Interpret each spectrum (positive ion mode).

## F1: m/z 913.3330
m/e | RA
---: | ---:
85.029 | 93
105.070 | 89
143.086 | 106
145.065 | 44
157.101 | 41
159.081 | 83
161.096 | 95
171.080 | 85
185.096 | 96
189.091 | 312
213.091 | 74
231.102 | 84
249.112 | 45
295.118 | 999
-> Best ion formula, uncertain: C42H57O22+. Confidence 0.80. Collision energy 27.5.
Assigned peaks: 85.029: C4H5O2+; 105.070: C8H9+; 143.086: C11H11+; 145.065: C10H9O+; 157.101: C12H13+; 159.081: C11H11O+; 161.096: C11H13O+; 171.080: C12H11O+; 185.096: C13H13O+; 189.091: C12H13O2+; 213.091: C14H13O2+; 231.102: C14H15O3+; 249.112: C14H17O4+; 295.118: C15H19O6+

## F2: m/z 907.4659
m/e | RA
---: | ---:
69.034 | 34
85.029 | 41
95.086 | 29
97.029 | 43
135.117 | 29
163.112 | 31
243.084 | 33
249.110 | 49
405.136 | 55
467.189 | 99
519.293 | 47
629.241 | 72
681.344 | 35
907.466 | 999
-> C45H72NaO17+; most likely C45H72O17 as [M+Na]+. No structure assigned. Confidence 0.84. Collision energy 27.5.
Assigned peaks: 69.034: C4H5O+; 85.029: C4H5O2+; 95.086: C7H11+; 97.029: C5H5O2+; 135.117: C10H15+; 163.112: C11H15O+; 243.084: C9H16NaO6+; 249.110: C12H18NaO4+; 467.189: C21H32NaO10+; 519.293: C27H44NaO8+; 629.241: C27H42NaO15+; 907.466: precursor

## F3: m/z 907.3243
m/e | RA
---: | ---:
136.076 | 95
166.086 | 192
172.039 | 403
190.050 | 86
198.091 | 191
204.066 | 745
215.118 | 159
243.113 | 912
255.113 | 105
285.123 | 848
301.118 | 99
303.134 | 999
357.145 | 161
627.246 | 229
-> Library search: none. No confident formula. Small ions: 136.076 C8H10NO+. Collision energy 27.5.

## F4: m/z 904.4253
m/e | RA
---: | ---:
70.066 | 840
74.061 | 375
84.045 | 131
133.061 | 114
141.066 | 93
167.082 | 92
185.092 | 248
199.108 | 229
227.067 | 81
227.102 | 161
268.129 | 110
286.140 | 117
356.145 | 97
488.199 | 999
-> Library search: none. No confident formula. Small ions: 167.082 C8H11N2O2+, 141.066 C6H9N2O2+, 84.045 C4H6NO+. Collision energy 27.5.

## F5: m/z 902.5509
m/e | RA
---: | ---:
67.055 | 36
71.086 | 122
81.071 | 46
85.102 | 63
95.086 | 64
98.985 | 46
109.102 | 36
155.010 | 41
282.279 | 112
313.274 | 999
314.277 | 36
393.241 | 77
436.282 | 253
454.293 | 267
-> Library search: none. No confident formula. Small ions: 95.086 C7H11+, 85.102 C6H13+. Collision energy 27.5.

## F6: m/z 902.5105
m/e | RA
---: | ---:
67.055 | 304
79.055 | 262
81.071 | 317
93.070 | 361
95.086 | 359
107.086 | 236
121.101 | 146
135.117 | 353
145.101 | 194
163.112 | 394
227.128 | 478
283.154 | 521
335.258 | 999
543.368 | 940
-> C45H76NO17+; most likely C45H72O17 as [M+NH4]+. No structure assigned. Confidence 0.93. Collision energy 27.5.
Assigned peaks: 67.055: C5H7+; 79.055: C6H7+; 81.071: C6H9+; 93.070: C7H9+; 95.086: C7H11+; 107.086: C8H11+; 121.101: C9H13+; 135.117: C10H15+; 145.101: C11H13+; 163.112: C11H15O+; 227.128: C12H19O4+; 283.154: C15H23O5+; 543.368: C33H51O6+

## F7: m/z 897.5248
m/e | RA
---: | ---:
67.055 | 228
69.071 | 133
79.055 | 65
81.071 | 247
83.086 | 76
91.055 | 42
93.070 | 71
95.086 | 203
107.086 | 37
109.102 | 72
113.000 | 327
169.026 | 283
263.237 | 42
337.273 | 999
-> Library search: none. No confident formula. Small ions: 109.102 C8H13+, 95.086 C7H11+, 93.070 C7H9+, 83.086 C6H11+, 81.071 C6H9+. Collision energy 27.5.

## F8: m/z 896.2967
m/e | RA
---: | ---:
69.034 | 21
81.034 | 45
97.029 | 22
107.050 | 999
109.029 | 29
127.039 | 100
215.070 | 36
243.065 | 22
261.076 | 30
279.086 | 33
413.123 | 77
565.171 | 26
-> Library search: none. No confident formula. Small ions: 127.039 C6H7O3+, 107.050 C7H7O+. Collision energy 27.5.

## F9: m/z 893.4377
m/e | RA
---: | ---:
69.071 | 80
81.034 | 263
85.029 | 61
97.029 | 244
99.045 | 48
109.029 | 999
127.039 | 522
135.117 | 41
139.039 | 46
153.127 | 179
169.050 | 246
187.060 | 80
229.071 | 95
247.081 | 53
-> Best ion formula, uncertain: C42H69O20+. Confidence 0.82. Collision energy 27.5.
Assigned peaks: 69.071: C5H9+; 81.034: C5H5O+; 85.029: C4H5O2+; 97.029: C5H5O2+; 99.045: C5H7O2+; 109.029: C6H5O2+; 127.039: C6H7O3+; 135.117: C10H15+; 139.039: C7H7O3+; 153.127: C10H17O+; 169.050: C8H9O4+; 187.060: C8H11O5+; 229.071: C10H13O6+; 247.081: C10H15O7+

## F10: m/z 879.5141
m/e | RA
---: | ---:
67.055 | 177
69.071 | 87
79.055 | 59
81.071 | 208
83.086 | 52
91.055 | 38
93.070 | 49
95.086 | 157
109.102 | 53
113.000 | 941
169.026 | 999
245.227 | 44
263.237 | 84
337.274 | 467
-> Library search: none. No confident formula. Small ions: 109.102 C8H13+, 95.086 C7H11+. Collision energy 27.5.

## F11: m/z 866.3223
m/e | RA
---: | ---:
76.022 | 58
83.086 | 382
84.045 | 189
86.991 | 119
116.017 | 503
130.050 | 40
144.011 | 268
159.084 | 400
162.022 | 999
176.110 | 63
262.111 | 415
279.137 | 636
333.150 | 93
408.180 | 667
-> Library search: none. No confident formula. Small ions: 84.045 C4H6NO+, 83.086 C6H11+. Possible markers: 84.045 (glutamate or glutamine fragment). Collision energy 27.5.

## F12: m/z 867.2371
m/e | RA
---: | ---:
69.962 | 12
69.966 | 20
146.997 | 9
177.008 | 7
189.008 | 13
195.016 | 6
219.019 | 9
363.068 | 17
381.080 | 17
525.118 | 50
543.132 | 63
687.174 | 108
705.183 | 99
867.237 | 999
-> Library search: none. No confident formula. Mass differences fit C6H12O6 to 687.174, C12H20O10 to 543.132. Collision energy 27.5.

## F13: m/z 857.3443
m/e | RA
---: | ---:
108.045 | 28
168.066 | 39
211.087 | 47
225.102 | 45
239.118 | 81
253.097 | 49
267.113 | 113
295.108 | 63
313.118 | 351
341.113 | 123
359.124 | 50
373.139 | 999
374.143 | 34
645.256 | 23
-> Best ion formula, uncertain: C41H53N4O16+. Confidence 0.67. Collision energy 27.5.
Assigned peaks: 211.087: C13H11N2O+; 225.102: C14H13N2O+; 239.118: C15H15N2O+; 253.097: C15H13N2O2+; 267.113: C16H15N2O2+; 295.108: C17H15N2O3+; 313.118: C17H17N2O4+; 341.113: C18H17N2O5+; 359.124: C18H19N2O6+; 373.139: C19H21N2O6+

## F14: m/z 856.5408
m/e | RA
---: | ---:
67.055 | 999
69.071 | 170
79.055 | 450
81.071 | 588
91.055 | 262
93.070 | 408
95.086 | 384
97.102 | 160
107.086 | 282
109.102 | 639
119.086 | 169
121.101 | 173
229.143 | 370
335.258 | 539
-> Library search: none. No confident formula. Small ions: 121.101 C9H13+, 119.086 C9H11+, 109.102 C8H13+, 107.086 C8H11+, 97.102 C7H13+, 95.086 C7H11+, 93.070 C7H9+, 91.055 C7H7+. Possible markers: 91.055 (benzyl or tropylium). Collision energy 27.5.

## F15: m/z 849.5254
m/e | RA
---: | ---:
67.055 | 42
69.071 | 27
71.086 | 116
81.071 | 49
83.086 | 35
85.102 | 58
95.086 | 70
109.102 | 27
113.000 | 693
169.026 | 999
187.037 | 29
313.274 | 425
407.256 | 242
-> Best ion formula, uncertain: C40H83O14P2+. Confidence 0.67. Collision energy 27.5.
Ranked candidates for C20H41O7P [2M+H]+: CCCCCCCCCCCCCCCC(=O)OCC(O)COP(=O)(O)OC, p=30%; other, p=70%
Assigned peaks: 67.055: C5H7+; 71.086: C5H11+; 81.071: C6H9+; 85.102: C6H13+; 95.086: C7H11+; 113.000: CH6O4P+; 169.026: C4H10O5P+; 313.274: C19H37O3+; 407.256: C20H40O6P+

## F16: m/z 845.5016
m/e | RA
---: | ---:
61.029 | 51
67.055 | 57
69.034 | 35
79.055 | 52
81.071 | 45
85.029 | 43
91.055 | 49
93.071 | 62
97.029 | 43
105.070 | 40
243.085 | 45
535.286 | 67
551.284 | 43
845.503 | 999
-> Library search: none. No confident formula. Small ions: 105.070 C8H9+, 97.029 C5H5O2+, 93.071 C7H9+, 91.055 C7H7+. Possible markers: 91.055 (benzyl or tropylium). Collision energy 27.5.

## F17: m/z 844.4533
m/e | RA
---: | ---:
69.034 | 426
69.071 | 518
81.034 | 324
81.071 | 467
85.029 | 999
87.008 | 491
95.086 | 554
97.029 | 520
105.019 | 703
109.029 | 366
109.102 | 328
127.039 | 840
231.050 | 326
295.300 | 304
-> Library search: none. No confident formula. Small ions: 127.039 C6H7O3+, 109.102 C8H13+, 109.029 C6H5O2+, 105.019 C3H5O4+, 97.029 C5H5O2+, 95.086 C7H11+, 87.008 C3H3O3+, 85.029 C4H5O2+. Collision energy 27.5.

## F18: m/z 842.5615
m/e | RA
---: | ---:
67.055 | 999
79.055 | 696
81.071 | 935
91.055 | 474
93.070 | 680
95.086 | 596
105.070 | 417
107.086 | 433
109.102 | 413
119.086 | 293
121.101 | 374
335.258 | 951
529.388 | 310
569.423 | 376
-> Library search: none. No confident formula. Small ions: 121.101 C9H13+, 119.086 C9H11+, 109.102 C8H13+, 107.086 C8H11+, 105.070 C8H9+, 95.086 C7H11+, 93.070 C7H9+, 91.055 C7H7+. Possible markers: 91.055 (benzyl or tropylium). Collision energy 27.5.

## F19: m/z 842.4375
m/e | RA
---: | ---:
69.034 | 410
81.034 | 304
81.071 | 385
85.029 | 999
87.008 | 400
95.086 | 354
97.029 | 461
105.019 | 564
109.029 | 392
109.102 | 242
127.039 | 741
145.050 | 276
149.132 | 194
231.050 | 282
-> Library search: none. No confident formula. Small ions: 145.050 C6H9O4+, 127.039 C6H7O3+, 109.102 C8H13+, 109.029 C6H5O2+, 105.019 C3H5O4+, 97.029 C5H5O2+, 95.086 C7H11+, 87.008 C3H3O3+, 85.029 C4H5O2+, 81.034 C5H5O+. Collision energy 27.5.

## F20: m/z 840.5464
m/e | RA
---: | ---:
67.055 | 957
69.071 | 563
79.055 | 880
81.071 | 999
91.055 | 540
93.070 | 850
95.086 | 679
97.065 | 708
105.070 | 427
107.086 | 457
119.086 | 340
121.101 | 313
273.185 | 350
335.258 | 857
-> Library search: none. No confident formula. Small ions: 121.101 C9H13+, 119.086 C9H11+, 107.086 C8H11+, 105.070 C8H9+, 97.065 C6H9O+, 95.086 C7H11+, 93.070 C7H9+, 91.055 C7H7+, 81.071 C6H9+. Possible markers: 91.055 (benzyl or tropylium). Collision energy 27.5.

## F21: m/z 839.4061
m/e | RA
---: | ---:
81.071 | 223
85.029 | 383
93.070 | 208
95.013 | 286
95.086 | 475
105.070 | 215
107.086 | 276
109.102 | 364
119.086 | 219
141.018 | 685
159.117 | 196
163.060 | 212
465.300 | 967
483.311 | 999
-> C42H63O17+; most likely C42H62O17 as [M+H]+. No structure assigned. Confidence 0.83. Collision energy 27.5.
Assigned peaks: 81.071: C6H9+; 85.029: C4H5O2+; 93.070: C7H9+; 95.013: C5H3O2+; 95.086: C7H11+; 105.070: C8H9+; 107.086: C8H11+; 109.102: C8H13+; 119.086: C9H11+; 141.018: C6H5O4+; 159.117: C12H15+; 163.060: C6H11O5+; 465.300: C30H41O4+; 483.311: C30H43O5+

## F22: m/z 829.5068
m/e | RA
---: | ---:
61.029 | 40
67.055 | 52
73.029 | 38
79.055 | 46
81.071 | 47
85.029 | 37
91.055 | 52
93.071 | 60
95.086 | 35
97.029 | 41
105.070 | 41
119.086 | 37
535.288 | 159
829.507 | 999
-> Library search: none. No confident formula. Small ions: 119.086 C9H11+, 105.070 C8H9+, 97.029 C5H5O2+, 95.086 C7H11+, 93.071 C7H9+, 91.055 C7H7+, 81.071 C6H9+, 79.055 C6H7+, 73.029 C3H5O2+. Possible markers: 91.055 (benzyl or tropylium). Collision energy 27.5.

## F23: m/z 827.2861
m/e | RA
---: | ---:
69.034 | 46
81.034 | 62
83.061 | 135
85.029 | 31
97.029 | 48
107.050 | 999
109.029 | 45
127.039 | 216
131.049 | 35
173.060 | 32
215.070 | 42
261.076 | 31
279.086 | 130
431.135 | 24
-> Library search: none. No confident formula. Small ions: 127.039 C6H7O3+, 107.050 C7H7O+, 83.061 C4H7N2+. Collision energy 27.5.

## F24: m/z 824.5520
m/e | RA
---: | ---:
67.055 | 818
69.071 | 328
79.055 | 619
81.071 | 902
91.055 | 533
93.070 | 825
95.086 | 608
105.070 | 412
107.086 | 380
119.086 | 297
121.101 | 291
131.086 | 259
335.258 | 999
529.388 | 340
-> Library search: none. No confident formula. Small ions: 131.086 C10H11+, 121.101 C9H13+, 119.086 C9H11+, 107.086 C8H11+, 105.070 C8H9+, 95.086 C7H11+, 93.070 C7H9+, 91.055 C7H7+. Possible markers: 91.055 (benzyl or tropylium). Collision energy 27.5.

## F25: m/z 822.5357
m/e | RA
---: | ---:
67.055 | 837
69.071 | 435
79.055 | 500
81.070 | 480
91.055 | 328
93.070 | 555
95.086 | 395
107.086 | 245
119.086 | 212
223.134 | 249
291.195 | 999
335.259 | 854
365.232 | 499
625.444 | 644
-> C45H76NO12+; most likely C45H72O12 as [M+NH4]+. No structure assigned. Confidence 0.71. Collision energy 27.5.
Assigned peaks: 67.055: C5H7+; 69.071: C5H9+; 79.055: C6H7+; 81.070: C6H9+; 91.055: C7H7+; 93.070: C7H9+; 95.086: C7H11+; 107.086: C8H11+; 119.086: C9H11+; 223.134: C13H19O3+; 291.195: C18H27O3+; 335.259: C21H35O3+; 365.232: C21H33O5+

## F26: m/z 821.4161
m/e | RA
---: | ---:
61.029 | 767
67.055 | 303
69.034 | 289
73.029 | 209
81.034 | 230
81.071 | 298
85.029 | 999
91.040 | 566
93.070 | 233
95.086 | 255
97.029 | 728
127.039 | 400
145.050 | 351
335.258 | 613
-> Best ion formula, uncertain: C39H65O18+. Confidence 0.56. Collision energy 27.5.
Assigned peaks: 61.029: C2H5O2+; 67.055: C5H7+; 69.034: C4H5O+; 73.029: C3H5O2+; 81.034: C5H5O+; 81.071: C6H9+; 85.029: C4H5O2+; 91.040: C3H7O3+; 93.070: C7H9+; 95.086: C7H11+; 97.029: C5H5O2+; 127.039: C6H7O3+; 145.050: C6H9O4+; 335.258: C21H35O3+

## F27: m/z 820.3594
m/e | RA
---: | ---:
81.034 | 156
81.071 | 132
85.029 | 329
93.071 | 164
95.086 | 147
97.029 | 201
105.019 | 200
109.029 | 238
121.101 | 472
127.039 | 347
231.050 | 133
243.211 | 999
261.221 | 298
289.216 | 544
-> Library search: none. No confident formula. Small ions: 127.039 C6H7O3+, 121.101 C9H13+, 109.029 C6H5O2+, 105.019 C3H5O4+, 97.029 C5H5O2+, 95.086 C7H11+, 93.071 C7H9+. Collision energy 27.5.

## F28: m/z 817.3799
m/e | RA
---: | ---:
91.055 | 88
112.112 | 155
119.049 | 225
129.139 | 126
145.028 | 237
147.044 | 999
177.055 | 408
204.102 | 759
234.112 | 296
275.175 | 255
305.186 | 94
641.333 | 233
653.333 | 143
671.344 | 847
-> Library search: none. No confident formula. Small ions: 129.139 C7H17N2+, 112.112 C7H14N+, 91.055 C7H7+. Collision energy 27.5.

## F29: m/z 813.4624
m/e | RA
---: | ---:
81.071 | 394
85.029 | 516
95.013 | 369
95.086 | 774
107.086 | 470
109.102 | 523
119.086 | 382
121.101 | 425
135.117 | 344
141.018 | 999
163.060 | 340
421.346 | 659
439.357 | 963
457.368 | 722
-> Tentatively Kudzusaponin SA1, CC1(C)CC2C3=CCC4C5(C)CCC(OC6OC(C(=O)O)C(O)C(O)C6OC6OC(CO)C(O)C(O)C6O)C(C)(CO)C5CCC4(C)C3(C)CCC2(C)C(O)C1O or a related isomer (C42H68O15, [M+H]+). Confidence 0.52. Collision energy 27.5.
Ranked candidates for C42H68O15 [M+H]+: Kudzusaponin SA1, CC1(C)CC2C3=CCC4C5(C)CCC(OC6OC(C(=O)O)C(O)C(O)C6OC6OC(CO)C(O)C(O)C6O)C(C)(CO)C5CCC4(C)C3(C)CCC2(C)C(O)C1O, p=9%; CC1(CO)CCC2(CO)C(O)CC3(C)C(=CCC4C5(C)CCC(OC6OC(C(=O)O)C(O)C(OC7OC(CO)C(O)C(O)C7O)C6O)C(C)(C)C5CCC43C)C2C1, p=5%; other, p=86%
Assigned peaks: 81.071: C6H9+; 85.029: C4H5O2+; 95.013: C5H3O2+; 95.086: C7H11+; 107.086: C8H11+; 109.102: C8H13+; 119.086: C9H11+; 121.101: C9H13+; 135.117: C10H15+; 141.018: C6H5O4+; 163.060: C6H11O5+; 457.368: C30H49O3+

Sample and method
Source given for the study: Taraxacum mongolicum
Instrument: Q Exactive
Data set: Reference metabolome of Taraxacum mongolicum, several tissues, redundant spectra removed
